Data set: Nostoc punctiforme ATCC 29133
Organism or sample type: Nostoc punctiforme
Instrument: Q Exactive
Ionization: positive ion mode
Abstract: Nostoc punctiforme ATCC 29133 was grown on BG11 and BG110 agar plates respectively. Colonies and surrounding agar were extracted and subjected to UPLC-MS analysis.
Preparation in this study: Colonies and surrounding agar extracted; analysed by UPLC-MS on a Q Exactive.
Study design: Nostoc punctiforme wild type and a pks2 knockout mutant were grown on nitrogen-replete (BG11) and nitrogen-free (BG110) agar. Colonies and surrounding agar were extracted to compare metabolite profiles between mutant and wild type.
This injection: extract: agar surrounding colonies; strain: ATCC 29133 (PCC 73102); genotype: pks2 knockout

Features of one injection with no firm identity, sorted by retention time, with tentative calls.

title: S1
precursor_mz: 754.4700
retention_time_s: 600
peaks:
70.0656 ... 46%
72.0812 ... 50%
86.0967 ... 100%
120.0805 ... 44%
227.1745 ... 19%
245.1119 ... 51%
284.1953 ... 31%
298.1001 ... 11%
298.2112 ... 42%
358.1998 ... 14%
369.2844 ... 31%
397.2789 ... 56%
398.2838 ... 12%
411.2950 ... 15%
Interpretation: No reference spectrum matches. No confident formula. Low-mass fragments fit 120.0805 C8H10N+, 86.0967 C5H12N+, 72.0812 C4H10N+, 70.0656 C4H8N+.

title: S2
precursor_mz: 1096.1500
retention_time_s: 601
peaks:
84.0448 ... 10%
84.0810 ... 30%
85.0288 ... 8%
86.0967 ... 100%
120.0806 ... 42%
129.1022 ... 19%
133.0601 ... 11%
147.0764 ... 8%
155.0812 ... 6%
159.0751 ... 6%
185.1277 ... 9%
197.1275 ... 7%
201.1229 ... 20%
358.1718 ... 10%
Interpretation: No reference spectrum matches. No confident formula. Low-mass fragments fit 147.0764 C5H11N2O3+, 129.1022 C6H13N2O+, 120.0806 C8H10N+, 86.0967 C5H12N+, 85.0288 C4H5O2+, 84.0810 C5H10N+, 84.0448 C4H6NO+.

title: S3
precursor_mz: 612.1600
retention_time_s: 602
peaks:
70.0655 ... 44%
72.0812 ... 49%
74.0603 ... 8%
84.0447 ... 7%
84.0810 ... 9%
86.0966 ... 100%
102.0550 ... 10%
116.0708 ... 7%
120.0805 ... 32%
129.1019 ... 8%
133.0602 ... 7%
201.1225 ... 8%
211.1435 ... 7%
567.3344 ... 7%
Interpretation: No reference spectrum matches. No confident formula. Low-mass fragments fit 120.0805 C8H10N+, 116.0708 C5H10NO2+, 102.0550 C4H8NO2+, 86.0966 C5H12N+, 84.0810 C5H10N+, 84.0447 C4H6NO+, 74.0603 C3H8NO+, 72.0812 C4H10N+, 70.0655 C4H8N+.

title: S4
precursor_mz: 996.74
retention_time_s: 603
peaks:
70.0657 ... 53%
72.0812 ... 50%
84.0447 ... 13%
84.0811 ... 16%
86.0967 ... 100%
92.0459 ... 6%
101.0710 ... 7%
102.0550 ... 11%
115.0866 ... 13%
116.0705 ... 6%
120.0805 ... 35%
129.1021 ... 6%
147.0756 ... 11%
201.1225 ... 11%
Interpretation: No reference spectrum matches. No confident formula. Low-mass fragments fit 147.0756 C5H11N2O3+, 129.1021 C6H13N2O+, 120.0805 C8H10N+, 116.0705 C5H10NO2+, 115.0866 C5H11N2O+, 102.0550 C4H8NO2+, 101.0710 C4H9N2O+, 86.0967 C5H12N+, 84.0811 C5H10N+, 84.0447 C4H6NO+, 72.0812 C4H10N+, 70.0657 C4H8N+.

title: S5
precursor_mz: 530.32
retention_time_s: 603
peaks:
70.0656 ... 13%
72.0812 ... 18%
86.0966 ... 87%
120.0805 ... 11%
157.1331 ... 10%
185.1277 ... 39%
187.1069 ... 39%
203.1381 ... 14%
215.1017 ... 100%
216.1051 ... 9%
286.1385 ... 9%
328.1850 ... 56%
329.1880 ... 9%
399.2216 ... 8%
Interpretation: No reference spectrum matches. No confident formula. Low-mass fragments fit 120.0805 C8H10N+, 86.0966 C5H12N+, 72.0812 C4H10N+, 70.0656 C4H8N+.

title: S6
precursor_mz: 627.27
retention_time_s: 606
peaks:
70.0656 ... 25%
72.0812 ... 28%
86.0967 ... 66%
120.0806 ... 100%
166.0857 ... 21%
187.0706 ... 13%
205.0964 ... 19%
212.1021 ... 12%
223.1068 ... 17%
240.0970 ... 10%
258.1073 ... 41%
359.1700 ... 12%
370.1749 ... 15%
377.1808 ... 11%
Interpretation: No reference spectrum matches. No confident formula. Low-mass fragments fit 120.0806 C8H10N+, 86.0967 C5H12N+, 72.0812 C4H10N+, 70.0656 C4H8N+.

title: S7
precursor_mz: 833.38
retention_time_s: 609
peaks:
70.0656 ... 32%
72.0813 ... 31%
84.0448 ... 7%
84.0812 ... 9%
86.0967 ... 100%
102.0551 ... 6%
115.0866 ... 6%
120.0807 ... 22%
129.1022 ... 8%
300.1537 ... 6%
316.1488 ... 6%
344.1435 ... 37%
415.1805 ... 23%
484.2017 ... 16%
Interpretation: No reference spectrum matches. No confident formula. Low-mass fragments fit 129.1022 C6H13N2O+, 120.0807 C8H10N+, 115.0866 C5H11N2O+, 102.0551 C4H8NO2+, 86.0967 C5H12N+, 84.0812 C5H10N+, 84.0448 C4H6NO+, 72.0813 C4H10N+, 70.0656 C4H8N+.

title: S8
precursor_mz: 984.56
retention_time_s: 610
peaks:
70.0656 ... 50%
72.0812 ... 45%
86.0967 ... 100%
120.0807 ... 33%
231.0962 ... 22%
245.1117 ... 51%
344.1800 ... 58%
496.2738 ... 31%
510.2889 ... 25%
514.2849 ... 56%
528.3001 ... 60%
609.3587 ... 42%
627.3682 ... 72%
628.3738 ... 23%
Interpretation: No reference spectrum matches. No confident formula. Low-mass fragments fit 120.0807 C8H10N+, 86.0967 C5H12N+, 72.0812 C4H10N+, 70.0656 C4H8N+.

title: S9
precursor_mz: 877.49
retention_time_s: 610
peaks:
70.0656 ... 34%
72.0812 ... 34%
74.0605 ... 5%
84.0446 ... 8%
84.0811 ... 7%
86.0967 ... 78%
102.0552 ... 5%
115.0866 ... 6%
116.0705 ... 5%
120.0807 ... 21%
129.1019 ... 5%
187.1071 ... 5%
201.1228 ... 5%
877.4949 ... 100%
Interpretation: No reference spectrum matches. No confident formula. Low-mass fragments fit 120.0807 C8H10N+, 116.0705 C5H10NO2+, 115.0866 C5H11N2O+, 102.0552 C4H8NO2+, 86.0967 C5H12N+, 84.0811 C5H10N+, 84.0446 C4H6NO+, 74.0605 C3H8NO+, 72.0812 C4H10N+, 70.0656 C4H8N+.

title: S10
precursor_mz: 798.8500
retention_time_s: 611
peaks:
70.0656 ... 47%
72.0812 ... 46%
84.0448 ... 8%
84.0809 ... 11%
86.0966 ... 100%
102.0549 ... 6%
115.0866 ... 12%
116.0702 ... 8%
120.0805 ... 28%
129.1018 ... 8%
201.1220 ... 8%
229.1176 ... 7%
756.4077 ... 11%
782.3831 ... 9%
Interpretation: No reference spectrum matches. No confident formula. Low-mass fragments fit 120.0805 C8H10N+, 116.0702 C5H10NO2+, 115.0866 C5H11N2O+, 102.0549 C4H8NO2+, 86.0966 C5H12N+, 84.0809 C5H10N+, 84.0448 C4H6NO+, 72.0812 C4H10N+, 70.0656 C4H8N+.

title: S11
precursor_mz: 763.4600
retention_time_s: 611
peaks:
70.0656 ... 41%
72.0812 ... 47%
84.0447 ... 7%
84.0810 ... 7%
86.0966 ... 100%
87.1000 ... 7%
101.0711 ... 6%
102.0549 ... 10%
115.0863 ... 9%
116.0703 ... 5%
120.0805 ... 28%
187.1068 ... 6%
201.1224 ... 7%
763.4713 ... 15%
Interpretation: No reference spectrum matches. No confident formula. Low-mass fragments fit 120.0805 C8H10N+, 116.0703 C5H10NO2+, 115.0863 C5H11N2O+, 102.0549 C4H8NO2+, 101.0711 C4H9N2O+, 86.0966 C5H12N+, 84.0810 C5H10N+, 84.0447 C4H6NO+, 72.0812 C4H10N+, 70.0656 C4H8N+.

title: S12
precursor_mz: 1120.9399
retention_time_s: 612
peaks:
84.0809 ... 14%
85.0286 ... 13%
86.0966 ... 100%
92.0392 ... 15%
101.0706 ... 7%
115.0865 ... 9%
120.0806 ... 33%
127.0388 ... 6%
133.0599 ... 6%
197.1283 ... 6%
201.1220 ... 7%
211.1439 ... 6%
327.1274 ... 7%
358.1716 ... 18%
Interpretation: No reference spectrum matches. No confident formula. Low-mass fragments fit 127.0388 C6H7O3+, 120.0806 C8H10N+, 115.0865 C5H11N2O+, 101.0706 C4H9N2O+, 86.0966 C5H12N+, 85.0286 C4H5O2+, 84.0809 C5H10N+.

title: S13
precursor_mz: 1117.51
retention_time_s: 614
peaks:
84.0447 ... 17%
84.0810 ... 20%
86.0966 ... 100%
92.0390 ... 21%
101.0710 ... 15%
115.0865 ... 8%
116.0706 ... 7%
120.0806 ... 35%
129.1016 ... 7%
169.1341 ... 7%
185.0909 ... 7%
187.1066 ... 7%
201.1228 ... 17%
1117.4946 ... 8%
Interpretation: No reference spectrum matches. No confident formula. Low-mass fragments fit 169.1341 C9H17N2O+, 120.0806 C8H10N+, 116.0706 C5H10NO2+, 115.0865 C5H11N2O+, 101.0710 C4H9N2O+, 86.0966 C5H12N+, 84.0810 C5H10N+, 84.0447 C4H6NO+.

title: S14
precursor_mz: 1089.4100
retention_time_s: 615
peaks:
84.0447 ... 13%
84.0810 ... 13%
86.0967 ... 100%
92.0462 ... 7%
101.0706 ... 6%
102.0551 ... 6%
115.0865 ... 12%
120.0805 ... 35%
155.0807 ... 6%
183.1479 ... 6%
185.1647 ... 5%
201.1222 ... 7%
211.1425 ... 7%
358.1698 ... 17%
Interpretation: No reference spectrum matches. No confident formula. Low-mass fragments fit 120.0805 C8H10N+, 115.0865 C5H11N2O+, 102.0551 C4H8NO2+, 101.0706 C4H9N2O+, 86.0967 C5H12N+, 84.0810 C5H10N+, 84.0447 C4H6NO+.

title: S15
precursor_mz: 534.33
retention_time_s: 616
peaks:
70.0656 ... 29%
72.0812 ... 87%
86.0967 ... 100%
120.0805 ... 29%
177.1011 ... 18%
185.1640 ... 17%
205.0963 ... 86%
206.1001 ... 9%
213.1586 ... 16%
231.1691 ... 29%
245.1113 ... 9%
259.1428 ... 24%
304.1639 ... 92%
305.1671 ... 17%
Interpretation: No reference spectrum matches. No confident formula. Low-mass fragments fit 120.0805 C8H10N+, 86.0967 C5H12N+, 72.0812 C4H10N+, 70.0656 C4H8N+.

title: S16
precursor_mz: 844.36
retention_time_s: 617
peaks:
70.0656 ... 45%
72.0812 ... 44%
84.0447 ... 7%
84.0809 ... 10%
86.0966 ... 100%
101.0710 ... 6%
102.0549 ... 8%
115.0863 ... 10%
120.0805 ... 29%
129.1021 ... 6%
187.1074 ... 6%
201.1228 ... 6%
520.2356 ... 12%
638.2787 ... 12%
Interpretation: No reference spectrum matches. No confident formula. Low-mass fragments fit 129.1021 C6H13N2O+, 120.0805 C8H10N+, 115.0863 C5H11N2O+, 102.0549 C4H8NO2+, 101.0710 C4H9N2O+, 86.0966 C5H12N+, 84.0809 C5H10N+, 84.0447 C4H6NO+, 72.0812 C4H10N+, 70.0656 C4H8N+.

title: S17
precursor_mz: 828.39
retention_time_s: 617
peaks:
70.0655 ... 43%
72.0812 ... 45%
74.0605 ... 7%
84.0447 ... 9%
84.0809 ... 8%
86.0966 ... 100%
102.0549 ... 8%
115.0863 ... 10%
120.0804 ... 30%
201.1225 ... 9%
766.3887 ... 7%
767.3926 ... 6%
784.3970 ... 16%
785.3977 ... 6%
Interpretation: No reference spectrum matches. No confident formula. Low-mass fragments fit 120.0804 C8H10N+, 115.0863 C5H11N2O+, 102.0549 C4H8NO2+, 86.0966 C5H12N+, 84.0809 C5H10N+, 84.0447 C4H6NO+, 74.0605 C3H8NO+, 72.0812 C4H10N+, 70.0655 C4H8N+.

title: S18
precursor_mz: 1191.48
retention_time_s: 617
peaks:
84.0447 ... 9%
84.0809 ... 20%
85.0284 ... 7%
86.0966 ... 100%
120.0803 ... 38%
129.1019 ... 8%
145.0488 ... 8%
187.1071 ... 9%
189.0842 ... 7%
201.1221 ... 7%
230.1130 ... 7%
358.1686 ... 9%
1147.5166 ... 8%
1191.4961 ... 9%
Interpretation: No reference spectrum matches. No confident formula. Low-mass fragments fit 120.0803 C8H10N+, 86.0966 C5H12N+, 85.0284 C4H5O2+, 84.0809 C5H10N+, 84.0447 C4H6NO+.

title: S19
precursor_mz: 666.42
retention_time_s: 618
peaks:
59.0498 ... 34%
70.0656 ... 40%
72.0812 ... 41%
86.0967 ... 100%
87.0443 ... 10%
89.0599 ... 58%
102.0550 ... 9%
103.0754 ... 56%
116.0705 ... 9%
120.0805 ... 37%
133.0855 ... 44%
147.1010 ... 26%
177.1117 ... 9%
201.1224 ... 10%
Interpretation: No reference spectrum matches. No confident formula. Low-mass fragments fit 120.0805 C8H10N+, 116.0705 C5H10NO2+, 103.0754 C5H11O2+, 102.0550 C4H8NO2+, 89.0599 C4H9O2+, 87.0443 C4H7O2+, 86.0967 C5H12N+, 72.0812 C4H10N+, 70.0656 C4H8N+, 59.0498 C3H7O+.

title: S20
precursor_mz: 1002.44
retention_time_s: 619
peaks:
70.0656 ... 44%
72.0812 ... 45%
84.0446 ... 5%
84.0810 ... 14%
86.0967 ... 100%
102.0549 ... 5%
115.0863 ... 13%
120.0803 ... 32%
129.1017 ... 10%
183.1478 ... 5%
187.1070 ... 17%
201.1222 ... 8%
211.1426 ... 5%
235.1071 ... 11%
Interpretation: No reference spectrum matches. No confident formula. Low-mass fragments fit 120.0803 C8H10N+, 115.0863 C5H11N2O+, 102.0549 C4H8NO2+, 86.0967 C5H12N+, 84.0810 C5H10N+, 84.0446 C4H6NO+, 72.0812 C4H10N+, 70.0656 C4H8N+.

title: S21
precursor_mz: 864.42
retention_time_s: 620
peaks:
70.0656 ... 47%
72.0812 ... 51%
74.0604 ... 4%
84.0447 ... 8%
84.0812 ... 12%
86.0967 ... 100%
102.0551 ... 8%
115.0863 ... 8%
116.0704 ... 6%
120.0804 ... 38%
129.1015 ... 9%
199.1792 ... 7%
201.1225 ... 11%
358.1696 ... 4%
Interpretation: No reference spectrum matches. No confident formula. Low-mass fragments fit 120.0804 C8H10N+, 116.0704 C5H10NO2+, 115.0863 C5H11N2O+, 102.0551 C4H8NO2+, 86.0967 C5H12N+, 84.0812 C5H10N+, 84.0447 C4H6NO+, 72.0812 C4H10N+, 70.0656 C4H8N+.

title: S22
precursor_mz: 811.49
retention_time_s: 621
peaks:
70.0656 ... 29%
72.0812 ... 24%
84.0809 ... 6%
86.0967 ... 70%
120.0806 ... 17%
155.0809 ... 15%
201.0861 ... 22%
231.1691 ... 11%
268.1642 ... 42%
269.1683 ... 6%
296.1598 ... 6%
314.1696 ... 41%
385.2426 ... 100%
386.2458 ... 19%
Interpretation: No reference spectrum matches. No confident formula. Low-mass fragments fit 120.0806 C8H10N+, 86.0967 C5H12N+, 84.0809 C5H10N+, 72.0812 C4H10N+, 70.0656 C4H8N+.

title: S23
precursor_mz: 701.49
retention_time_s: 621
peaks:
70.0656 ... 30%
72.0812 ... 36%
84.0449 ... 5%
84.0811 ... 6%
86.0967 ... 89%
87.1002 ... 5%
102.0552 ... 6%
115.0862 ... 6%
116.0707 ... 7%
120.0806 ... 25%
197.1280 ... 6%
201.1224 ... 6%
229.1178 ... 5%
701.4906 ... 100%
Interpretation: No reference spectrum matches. No confident formula. Low-mass fragments fit 120.0806 C8H10N+, 116.0707 C5H10NO2+, 115.0862 C5H11N2O+, 102.0552 C4H8NO2+, 86.0967 C5H12N+, 84.0811 C5H10N+, 84.0449 C4H6NO+, 72.0812 C4H10N+, 70.0656 C4H8N+.

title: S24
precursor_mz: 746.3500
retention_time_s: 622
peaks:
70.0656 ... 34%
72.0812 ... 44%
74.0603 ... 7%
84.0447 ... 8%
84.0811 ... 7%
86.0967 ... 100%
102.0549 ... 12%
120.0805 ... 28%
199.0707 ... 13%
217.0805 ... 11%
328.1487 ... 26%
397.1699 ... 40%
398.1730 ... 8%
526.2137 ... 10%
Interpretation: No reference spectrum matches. No confident formula. Low-mass fragments fit 120.0805 C8H10N+, 102.0549 C4H8NO2+, 86.0967 C5H12N+, 84.0811 C5H10N+, 84.0447 C4H6NO+, 74.0603 C3H8NO+, 72.0812 C4H10N+, 70.0656 C4H8N+.

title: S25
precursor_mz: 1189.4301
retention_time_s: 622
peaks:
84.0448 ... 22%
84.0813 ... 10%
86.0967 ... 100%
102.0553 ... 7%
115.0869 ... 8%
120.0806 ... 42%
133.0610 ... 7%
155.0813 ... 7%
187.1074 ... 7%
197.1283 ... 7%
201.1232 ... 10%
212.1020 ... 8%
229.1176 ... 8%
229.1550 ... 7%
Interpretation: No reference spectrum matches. No confident formula. Low-mass fragments fit 155.0813 C7H11N2O2+, 120.0806 C8H10N+, 115.0869 C5H11N2O+, 102.0553 C4H8NO2+, 86.0967 C5H12N+, 84.0813 C5H10N+, 84.0448 C4H6NO+.

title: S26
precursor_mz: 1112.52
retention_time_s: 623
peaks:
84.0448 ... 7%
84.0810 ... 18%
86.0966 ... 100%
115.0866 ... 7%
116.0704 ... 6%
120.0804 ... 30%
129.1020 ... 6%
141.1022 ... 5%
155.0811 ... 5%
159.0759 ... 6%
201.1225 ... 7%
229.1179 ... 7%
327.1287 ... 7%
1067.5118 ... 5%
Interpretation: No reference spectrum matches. No confident formula. Low-mass fragments fit 159.0759 C6H11N2O3+, 141.1022 C7H13N2O+, 129.1020 C6H13N2O+, 120.0804 C8H10N+, 116.0704 C5H10NO2+, 115.0866 C5H11N2O+, 86.0966 C5H12N+, 84.0810 C5H10N+, 84.0448 C4H6NO+.

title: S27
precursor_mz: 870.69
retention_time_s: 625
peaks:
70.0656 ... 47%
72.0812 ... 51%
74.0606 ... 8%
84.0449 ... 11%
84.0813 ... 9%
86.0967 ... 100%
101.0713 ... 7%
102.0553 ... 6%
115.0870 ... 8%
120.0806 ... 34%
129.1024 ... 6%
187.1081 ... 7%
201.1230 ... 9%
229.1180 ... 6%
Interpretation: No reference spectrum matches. No confident formula. Low-mass fragments fit 129.1024 C6H13N2O+, 120.0806 C8H10N+, 115.0870 C5H11N2O+, 102.0553 C4H8NO2+, 101.0713 C4H9N2O+, 86.0967 C5H12N+, 84.0813 C5H10N+, 84.0449 C4H6NO+, 74.0606 C3H8NO+, 72.0812 C4H10N+, 70.0656 C4H8N+.

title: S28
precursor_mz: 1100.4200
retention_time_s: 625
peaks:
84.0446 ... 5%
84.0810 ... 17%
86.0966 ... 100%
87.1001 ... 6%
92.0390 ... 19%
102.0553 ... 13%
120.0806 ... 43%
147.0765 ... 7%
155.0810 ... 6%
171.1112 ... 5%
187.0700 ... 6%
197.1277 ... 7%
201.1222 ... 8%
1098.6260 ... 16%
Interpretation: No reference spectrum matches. No confident formula. Low-mass fragments fit 147.0765 C5H11N2O3+, 120.0806 C8H10N+, 102.0553 C4H8NO2+, 86.0966 C5H12N+, 84.0810 C5H10N+, 84.0446 C4H6NO+.

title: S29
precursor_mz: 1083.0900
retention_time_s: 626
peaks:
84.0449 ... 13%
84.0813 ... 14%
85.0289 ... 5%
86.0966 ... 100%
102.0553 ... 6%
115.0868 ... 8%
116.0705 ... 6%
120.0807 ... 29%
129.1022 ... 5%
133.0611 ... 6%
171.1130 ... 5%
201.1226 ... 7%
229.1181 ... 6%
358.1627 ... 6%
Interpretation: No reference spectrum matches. No confident formula. Low-mass fragments fit 171.1130 C8H15N2O2+, 129.1022 C6H13N2O+, 120.0807 C8H10N+, 116.0705 C5H10NO2+, 115.0868 C5H11N2O+, 102.0553 C4H8NO2+, 86.0966 C5H12N+, 84.0813 C5H10N+, 84.0449 C4H6NO+.
